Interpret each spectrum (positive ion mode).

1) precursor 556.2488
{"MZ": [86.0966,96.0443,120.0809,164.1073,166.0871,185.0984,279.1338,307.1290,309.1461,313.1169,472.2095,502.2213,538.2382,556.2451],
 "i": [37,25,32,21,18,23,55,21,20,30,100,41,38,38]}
Tentative formulas, best first: C30H39NO7P+ 0.85. The first would be C30H38NO7P as [M+H]+. Losses from the precursor: H2O to 538.2382, 3 H2O to 502.2213. By mass alone: 86.0966 C5H12N+. It comes off at 198 s.

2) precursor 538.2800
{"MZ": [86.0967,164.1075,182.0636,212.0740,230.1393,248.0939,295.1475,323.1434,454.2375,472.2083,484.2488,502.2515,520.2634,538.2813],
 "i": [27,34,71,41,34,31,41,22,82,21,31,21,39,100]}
Losses from the precursor: 3 H2O to 484.2488. By mass alone: 86.0967 C5H12N+. It comes off at 199 s.

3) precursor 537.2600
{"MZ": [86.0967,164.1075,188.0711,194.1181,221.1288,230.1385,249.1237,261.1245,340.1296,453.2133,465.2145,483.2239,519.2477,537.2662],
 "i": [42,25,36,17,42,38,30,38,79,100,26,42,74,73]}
Tentative formulas, best first: C30H37N2O7+ 0.30. Losses from the precursor: H2O to 519.2477. By mass alone: 86.0967 C5H12N+. It comes off at 201 s.

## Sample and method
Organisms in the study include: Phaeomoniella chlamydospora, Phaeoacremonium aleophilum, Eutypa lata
MS platform: Q Exactive
Material: fungal culture extract
Dataset: Fungal Siderophores
